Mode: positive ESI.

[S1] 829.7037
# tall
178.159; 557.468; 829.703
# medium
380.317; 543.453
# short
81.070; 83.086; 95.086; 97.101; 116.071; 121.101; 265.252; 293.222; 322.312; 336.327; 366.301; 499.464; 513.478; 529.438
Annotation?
Small ions: 116.071 C5H10NO2+, 83.086 C6H11+. tR 6.9 min.

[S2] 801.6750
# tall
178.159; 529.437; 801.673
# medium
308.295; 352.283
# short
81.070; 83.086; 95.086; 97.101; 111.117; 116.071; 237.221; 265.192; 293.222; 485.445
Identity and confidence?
Small ions: 116.071 C5H10NO2+, 81.070 C6H9+. tR 6.9 min.

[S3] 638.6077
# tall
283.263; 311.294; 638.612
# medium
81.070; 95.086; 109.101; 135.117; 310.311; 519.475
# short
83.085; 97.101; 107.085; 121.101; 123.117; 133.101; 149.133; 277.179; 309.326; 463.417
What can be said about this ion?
Composition C40H80NO4+; not identified further. This scan alone may not settle the call. tR 6.9 min.
Peak assignments: m/z 81.070 C6H9+ | m/z 95.086 C7H11+ | m/z 109.101 C8H13+ | m/z 121.101 C9H13+ | m/z 123.117 C9H15+ | m/z 135.117 C10H15+ | m/z 149.133 C11H17+ | m/z 283.263 C18H35O2+ | m/z 310.311 C20H40NO+ | m/z 311.294 C20H39O2+ | m/z 638.612 precursor

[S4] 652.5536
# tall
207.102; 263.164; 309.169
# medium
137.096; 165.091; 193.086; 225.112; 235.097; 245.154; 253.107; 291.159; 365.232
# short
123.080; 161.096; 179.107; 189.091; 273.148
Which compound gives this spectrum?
Tentative composition C39H74NO6+. This scan alone may not settle the call. tR 6.9 min.
Peak assignments: m/z 137.096 C9H13O+ | m/z 165.091 C10H13O2+ | m/z 193.086 C11H13O3+ | m/z 207.102 C12H15O3+ | m/z 225.112 C12H17O4+ | m/z 235.097 C13H15O4+ | m/z 245.154 C16H21O2+ | m/z 253.107 C13H17O5+ | m/z 263.164 C16H23O3+ | m/z 291.159 C17H23O4+ | m/z 309.169 C17H25O5+

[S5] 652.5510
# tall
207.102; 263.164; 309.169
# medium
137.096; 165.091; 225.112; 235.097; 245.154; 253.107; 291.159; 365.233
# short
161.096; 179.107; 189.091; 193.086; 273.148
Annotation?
Tentative composition C39H74NO6+. This scan alone may not settle the call. tR 7.0 min.
Peak assignments: m/z 137.096 C9H13O+ | m/z 165.091 C10H13O2+ | m/z 189.091 C12H13O2+ | m/z 193.086 C11H13O3+ | m/z 207.102 C12H15O3+ | m/z 225.112 C12H17O4+ | m/z 235.097 C13H15O4+ | m/z 245.154 C16H21O2+ | m/z 253.107 C13H17O5+ | m/z 263.164 C16H23O3+ | m/z 291.159 C17H23O4+ | m/z 309.169 C17H25O5+

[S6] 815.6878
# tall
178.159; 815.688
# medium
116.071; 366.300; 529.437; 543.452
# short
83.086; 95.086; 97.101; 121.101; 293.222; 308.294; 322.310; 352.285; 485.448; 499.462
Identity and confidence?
Small ions: 116.071 C5H10NO2+, 83.086 C6H11+. tR 7.0 min.

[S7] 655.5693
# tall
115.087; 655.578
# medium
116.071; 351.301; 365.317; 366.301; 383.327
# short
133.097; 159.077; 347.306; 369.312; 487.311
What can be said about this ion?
Small ions: 116.071 C5H10NO2+, 115.087 C5H11N2O+. tR 7.0 min.

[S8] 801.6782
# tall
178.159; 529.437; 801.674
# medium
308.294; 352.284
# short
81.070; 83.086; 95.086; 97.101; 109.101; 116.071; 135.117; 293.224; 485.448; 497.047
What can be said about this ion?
Small ions: 116.071 C5H10NO2+, 95.086 C7H11+. tR 7.0 min.

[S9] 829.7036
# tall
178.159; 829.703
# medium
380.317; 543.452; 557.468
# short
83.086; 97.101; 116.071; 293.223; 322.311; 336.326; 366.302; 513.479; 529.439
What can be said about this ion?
Small ions: 116.071 C5H10NO2+, 97.101 C7H13+, 83.086 C6H11+. tR 7.0 min.

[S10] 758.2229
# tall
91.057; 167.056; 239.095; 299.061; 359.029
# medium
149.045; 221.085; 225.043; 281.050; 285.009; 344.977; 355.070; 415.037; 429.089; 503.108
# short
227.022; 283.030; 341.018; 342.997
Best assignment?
Reads as siloxane background ion. tR 7.0 min.

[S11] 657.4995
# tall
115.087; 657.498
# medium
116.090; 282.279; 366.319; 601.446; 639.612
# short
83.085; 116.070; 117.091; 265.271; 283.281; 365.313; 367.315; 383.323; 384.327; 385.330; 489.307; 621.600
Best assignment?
Small ions: 116.070 C5H10NO2+, 115.087 C5H11N2O+. tR 7.0 min.

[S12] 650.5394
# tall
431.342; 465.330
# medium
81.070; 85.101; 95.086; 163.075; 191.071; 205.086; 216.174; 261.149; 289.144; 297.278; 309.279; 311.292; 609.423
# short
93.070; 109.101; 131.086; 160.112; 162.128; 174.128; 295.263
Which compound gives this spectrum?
Small ions: 95.086 C7H11+, 85.101 C6H13+, 81.070 C6H9+. tR 7.0 min.

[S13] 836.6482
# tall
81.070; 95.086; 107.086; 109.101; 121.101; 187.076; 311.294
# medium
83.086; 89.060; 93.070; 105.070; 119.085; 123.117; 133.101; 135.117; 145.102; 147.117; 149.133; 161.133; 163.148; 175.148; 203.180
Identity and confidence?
Small ions: 163.148 C12H19+, 161.133 C12H17+, 149.133 C11H17+, 147.117 C11H15+, 145.102 C11H13+, 135.117 C10H15+, 133.101 C10H13+, 123.117 C9H15+, 121.101 C9H13+, 119.085 C9H11+, 109.101 C8H13+, 107.086 C8H11+, 105.070 C8H9+, 95.086 C7H11+, 93.070 C7H9+, 89.060 C4H9O2+, 83.086 C6H11+, 81.070 C6H9+. tR 7.0 min.

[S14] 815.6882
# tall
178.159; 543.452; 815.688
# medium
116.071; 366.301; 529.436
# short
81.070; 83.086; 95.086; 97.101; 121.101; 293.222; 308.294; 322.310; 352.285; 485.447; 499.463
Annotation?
Small ions: 116.071 C5H10NO2+, 83.086 C6H11+. tR 7.1 min.

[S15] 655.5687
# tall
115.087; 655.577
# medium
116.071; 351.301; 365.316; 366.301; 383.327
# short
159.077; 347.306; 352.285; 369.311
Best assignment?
Small ions: 116.071 C5H10NO2+, 115.087 C5H11N2O+. tR 7.1 min.

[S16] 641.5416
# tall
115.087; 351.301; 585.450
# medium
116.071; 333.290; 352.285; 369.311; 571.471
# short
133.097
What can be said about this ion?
Small ions: 116.071 C5H10NO2+, 115.087 C5H11N2O+. tR 7.1 min.

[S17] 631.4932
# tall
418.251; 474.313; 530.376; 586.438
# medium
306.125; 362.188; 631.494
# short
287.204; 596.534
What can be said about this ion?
Tentative composition C37H68NaO6+. This scan alone may not settle the call. Some main peaks are unassigned, so the spectrum may be mixed. tR 7.1 min.

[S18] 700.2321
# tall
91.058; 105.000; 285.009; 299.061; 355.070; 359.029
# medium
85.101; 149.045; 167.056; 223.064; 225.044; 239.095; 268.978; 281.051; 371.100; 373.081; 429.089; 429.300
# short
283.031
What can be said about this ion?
Reads as siloxane background ion. tR 7.1 min.

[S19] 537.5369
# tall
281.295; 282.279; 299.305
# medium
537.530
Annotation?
Likely N-[2-(hexadecanoylamino)ethyl]hexadecanamide, CCCCCCCCCCCCCCCC(=O)NCCNC(=O)CCCCCCCCCCCCCCC or a close isomer (C34H68N2O2, [M+H]+). Likely class: Fatty Acyls. tR 7.1 min.
Peak assignments: m/z 281.295 C18H37N2+ | m/z 282.279 C18H36NO+ | m/z 299.305 C18H39N2O+ | m/z 537.530 precursor
Possible structures for C34H68N2O2 [M+H]+ (probability): N-[2-(hexadecanoylamino)ethyl]hexadecanamide, CCCCCCCCCCCCCCCC(=O)NCCNC(=O)CCCCCCCCCCCCCCC: 0.73 | 2-hexyl-N-[2-(2-hexyldecanoylamino)ethyl]decanamide, CCCCCCCCC(CCCCCC)C(=O)NCCNC(=O)C(CCCCCC)CCCCCCCC: 0.04 | other: 0.23

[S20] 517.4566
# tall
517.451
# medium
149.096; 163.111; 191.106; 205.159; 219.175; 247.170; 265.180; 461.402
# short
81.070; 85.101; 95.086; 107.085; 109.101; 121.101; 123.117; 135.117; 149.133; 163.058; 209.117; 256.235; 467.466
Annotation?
Ranked ion formulas (unconfirmed): C29H61N2O5+, score 0.14. Small ions: 149.133 C11H17+, 135.117 C10H15+, 123.117 C9H15+, 121.101 C9H13+, 109.101 C8H13+, 107.085 C8H11+, 95.086 C7H11+, 85.101 C6H13+, 81.070 C6H9+. tR 7.1 min.

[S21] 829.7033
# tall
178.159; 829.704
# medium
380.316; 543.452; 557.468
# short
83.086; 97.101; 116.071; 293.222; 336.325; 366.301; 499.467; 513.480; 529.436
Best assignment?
Small ions: 116.071 C5H10NO2+, 83.086 C6H11+. tR 7.1 min.

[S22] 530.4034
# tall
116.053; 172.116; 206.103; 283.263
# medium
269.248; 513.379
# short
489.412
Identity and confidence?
Likely formula C30H59NO2S2 ([M+H]+, ion C30H60NO2S2+). tR 7.1 min.
Peak assignments: m/z 116.053 C5H10NS+ | m/z 172.116 C9H18NS+ | m/z 206.103 C9H20NS2+ | m/z 269.248 C17H33O2+ | m/z 283.263 C18H35O2+ | m/z 513.379 C30H57O2S2+ (NH3 lost)
Possible structures for C30H59NO2S2 [M+H]+ (probability): CCCCCCCCCCCCCCCCCCOC(=O)CCSC(=S)N(CCCC)CCCC (in silico): 0.20 | other: 0.80

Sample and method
Species: Amycolatopsis
MS platform: Q-Exactive
Preparation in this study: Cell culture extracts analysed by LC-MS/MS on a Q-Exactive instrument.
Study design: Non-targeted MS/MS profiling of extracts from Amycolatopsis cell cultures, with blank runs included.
Method: Q-Exactive LC-MS/MS
Material: cell culture extract
Study: Amycolatopsis Extracts
Tags: Amycolatopsis, LC-MS/MS, extracts
